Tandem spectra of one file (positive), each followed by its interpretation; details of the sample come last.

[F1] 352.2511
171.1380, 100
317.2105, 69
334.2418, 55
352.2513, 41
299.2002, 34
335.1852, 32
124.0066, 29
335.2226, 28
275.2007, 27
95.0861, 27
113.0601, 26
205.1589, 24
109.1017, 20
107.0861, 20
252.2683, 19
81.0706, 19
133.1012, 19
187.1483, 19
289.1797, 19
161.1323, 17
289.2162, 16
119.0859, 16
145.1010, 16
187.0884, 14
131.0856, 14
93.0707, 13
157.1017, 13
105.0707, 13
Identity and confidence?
Tentative composition C20H34NO4+. Estimated probability 0.72. Elutes at 9.8 min.
Peaks: 81.0706: C6H9+; 93.0707: C7H9+; 95.0861: C7H11+; 105.0707: C8H9+; 107.0861: C8H11+; 109.1017: C8H13+; 113.0601: C6H9O2+; 119.0859: C9H11+; 131.0856: C10H11+; 133.1012: C10H13+; 145.1010: C11H13+; 157.1017: C12H13+; 161.1323: C12H17+; 171.1380: C10H19O2+; 187.1483: C14H19+; 205.1589: C14H21O+; 252.2683: C17H34N+ (loss of C3O4); 275.2007: C18H27O2+ (loss of C2H7NO2); 289.1797: C18H25O3+ (loss of C2H9NO); 289.2162: C19H29O2+ (loss of CH5NO2); 335.2226: C20H31O4+ (loss of NH3); 352.2513: precursor

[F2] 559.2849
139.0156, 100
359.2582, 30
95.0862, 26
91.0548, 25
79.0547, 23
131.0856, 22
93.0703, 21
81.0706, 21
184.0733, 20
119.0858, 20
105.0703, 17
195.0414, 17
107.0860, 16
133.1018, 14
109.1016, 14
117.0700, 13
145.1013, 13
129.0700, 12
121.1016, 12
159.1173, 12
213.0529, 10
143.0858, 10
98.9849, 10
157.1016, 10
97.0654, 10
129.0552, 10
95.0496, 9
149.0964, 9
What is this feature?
Tentative composition C28H48O7PS+. Estimated probability 0.85. Elutes at 9.8 min.
Peaks: 79.0547: C6H7+; 81.0706: C6H9+; 91.0548: C7H7+; 93.0703: C7H9+; 95.0496: C6H7O+; 95.0862: C7H11+; 97.0654: C6H9O+; 98.9849: H4O4P+; 105.0703: C8H9+; 107.0860: C8H11+; 109.1016: C8H13+; 117.0700: C9H9+; 119.0858: C9H11+; 121.1016: C9H13+; 129.0552: C6H9O3+; 129.0700: C10H9+; 131.0856: C10H11+; 133.1018: C10H13+; 139.0156: C3H8O4P+; 143.0858: C11H11+; 145.1013: C11H13+; 149.0964: C10H13O+; 157.1016: C12H13+; 159.1173: C12H15+; 184.0733: C9H12O4+•; 195.0414: C6H12O5P+; 213.0529: C6H14O6P+; 359.2582: C23H35O3+

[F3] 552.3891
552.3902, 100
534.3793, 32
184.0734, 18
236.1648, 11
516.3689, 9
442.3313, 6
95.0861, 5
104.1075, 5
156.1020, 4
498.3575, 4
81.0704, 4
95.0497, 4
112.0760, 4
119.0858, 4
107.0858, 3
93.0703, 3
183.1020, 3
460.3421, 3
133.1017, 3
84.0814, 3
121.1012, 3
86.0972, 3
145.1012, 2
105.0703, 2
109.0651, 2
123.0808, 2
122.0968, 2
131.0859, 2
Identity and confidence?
Neutral losses: H2O to 534.3793, 2 H2O to 516.3689. Low-mass fragments fit 156.1020 C8H14NO2+, 145.1012 C11H13+, 133.1017 C10H13+, 131.0859 C10H11+, 123.0808 C8H11O+, 122.0968 C8H12N+, 121.1012 C9H13+, 119.0858 C9H11+, 112.0760 C6H10NO+, 109.0651 C7H9O+, 107.0858 C8H11+, 105.0703 C8H9+, 104.1075 C5H14NO+, 95.0861 C7H11+, 95.0497 C6H7O+, 93.0703 C7H9+, 84.0814 C5H10N+, 81.0704 C6H9+. Often a marker: 104.1075 (choline); isomers are possible. No formula scored well. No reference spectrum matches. Elutes at 9.8 min.

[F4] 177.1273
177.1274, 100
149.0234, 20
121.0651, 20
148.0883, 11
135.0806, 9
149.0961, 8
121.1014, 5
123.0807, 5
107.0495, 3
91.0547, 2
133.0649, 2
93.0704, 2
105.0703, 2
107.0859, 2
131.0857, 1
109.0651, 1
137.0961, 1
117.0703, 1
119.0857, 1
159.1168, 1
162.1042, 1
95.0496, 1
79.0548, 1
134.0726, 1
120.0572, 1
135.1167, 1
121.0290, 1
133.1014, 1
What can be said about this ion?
The ion is C12H17O+. Estimated probability 1.00. Elutes at 9.8 min.
Peaks: 91.0547: C7H7+ (loss of C5H10O); 93.0704: C7H9+ (loss of C5H8O); 95.0496: C6H7O+ (loss of C6H10); 105.0703: C8H9+ (loss of C4H8O); 107.0495: C7H7O+ (loss of C5H10); 107.0859: C8H11+ (loss of C4H6O); 109.0651: C7H9O+ (loss of C5H8); 117.0703: C9H9+ (loss of C3H8O); 119.0857: C9H11+ (loss of C3H6O); 121.0651: C8H9O+ (loss of C4H8); 121.1014: C9H13+ (loss of C3H4O); 123.0807: C8H11O+ (loss of C4H6); 131.0857: C10H11+ (loss of C2H6O); 133.0649: C9H9O+ (loss of C3H8); 135.0806: C9H11O+ (loss of C3H6); 137.0961: C9H13O+ (loss of C3H4); 148.0883: C10H12O+•; 149.0961: C10H13O+ (loss of C2H4); 159.1168: C12H15+ (loss of H2O); 177.1274: precursor

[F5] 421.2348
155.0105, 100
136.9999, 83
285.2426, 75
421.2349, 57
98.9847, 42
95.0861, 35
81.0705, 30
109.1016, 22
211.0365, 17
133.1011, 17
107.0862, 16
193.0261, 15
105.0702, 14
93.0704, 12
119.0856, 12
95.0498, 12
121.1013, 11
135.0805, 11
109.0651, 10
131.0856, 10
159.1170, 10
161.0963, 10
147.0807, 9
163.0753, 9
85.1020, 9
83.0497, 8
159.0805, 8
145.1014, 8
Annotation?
A weak lead: LPG 14:0, C20H41O9P, [M+H-2H2O]+. Estimated probability 0.51. Elutes at 9.8 min.
Peaks: 81.0705: C6H9+; 83.0497: C5H7O+; 85.1020: C6H13+; 93.0704: C7H9+; 95.0498: C6H7O+; 95.0861: C7H11+; 98.9847: H4O4P+; 105.0702: C8H9+; 107.0862: C8H11+; 109.0651: C7H9O+; 109.1016: C8H13+; 119.0856: C9H11+; 121.1013: C9H13+; 131.0856: C10H11+; 133.1011: C10H13+; 135.0805: C9H11O+; 136.9999: C3H6O4P+; 145.1014: C11H13+; 147.0807: C10H11O+; 155.0105: C3H8O5P+; 159.0805: C11H11O+; 159.1170: C12H15+; 161.0963: C11H13O+; 163.0753: C10H11O2+; 193.0261: C6H10O5P+; 211.0365: C6H12O6P+; 285.2426: C17H33O3+; 421.2349: precursor

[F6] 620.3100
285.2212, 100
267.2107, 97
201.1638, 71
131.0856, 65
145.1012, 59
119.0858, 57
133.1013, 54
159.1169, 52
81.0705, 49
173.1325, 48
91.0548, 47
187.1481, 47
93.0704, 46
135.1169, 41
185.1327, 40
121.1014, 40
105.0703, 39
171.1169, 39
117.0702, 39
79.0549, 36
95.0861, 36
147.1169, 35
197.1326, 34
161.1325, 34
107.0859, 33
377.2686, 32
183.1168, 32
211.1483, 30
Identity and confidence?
Low-mass fragments fit 173.1325 C13H17+, 171.1169 C13H15+, 161.1325 C12H17+, 159.1169 C12H15+, 147.1169 C11H15+, 145.1012 C11H13+, 135.1169 C10H15+, 133.1013 C10H13+, 131.0856 C10H11+, 121.1014 C9H13+, 119.0858 C9H11+, 117.0702 C9H9+, 107.0859 C8H11+, 105.0703 C8H9+, 95.0861 C7H11+, 93.0704 C7H9+, 91.0548 C7H7+, 81.0705 C6H9+, 79.0549 C6H7+. Often a marker: 91.0548 (benzyl or tropylium); isomers are possible. No formula scored well. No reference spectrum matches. Elutes at 9.8 min.

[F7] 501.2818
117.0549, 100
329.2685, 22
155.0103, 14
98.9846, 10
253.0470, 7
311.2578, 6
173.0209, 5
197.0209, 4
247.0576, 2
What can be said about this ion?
A weak lead: LPG 16:0;O, C22H45O10P, [M+H]+. Estimated probability 0.63. Elutes at 9.7 min.
Peaks: 98.9846: H4O4P+; 117.0549: C5H9O3+; 155.0103: C3H8O5P+; 173.0209: C3H10O6P+; 197.0209: C5H10O6P+; 253.0470: C8H14O7P+; 329.2685: C19H37O4+

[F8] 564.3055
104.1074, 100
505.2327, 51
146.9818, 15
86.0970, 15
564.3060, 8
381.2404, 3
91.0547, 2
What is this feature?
A weak lead: LPC 20:5, C28H48NO7P, [M+Na]+. Estimated probability 0.51. Elutes at 9.8 min.
Peaks: 86.0970: C5H12N+; 104.1074: C5H14NO+; 146.9818: C2H5NaO4P+; 505.2327: C25H39NaO7P+ (loss of C3H9N); 564.3060: precursor

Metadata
Source given for the study: environmental samples
Mass spectrometer: Q Exactive
Preparation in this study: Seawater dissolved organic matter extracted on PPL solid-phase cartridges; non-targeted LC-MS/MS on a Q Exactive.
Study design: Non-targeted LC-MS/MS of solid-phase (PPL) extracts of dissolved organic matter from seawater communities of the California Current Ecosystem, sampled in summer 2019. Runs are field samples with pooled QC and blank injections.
Extract: PPL solid-phase extraction
Material: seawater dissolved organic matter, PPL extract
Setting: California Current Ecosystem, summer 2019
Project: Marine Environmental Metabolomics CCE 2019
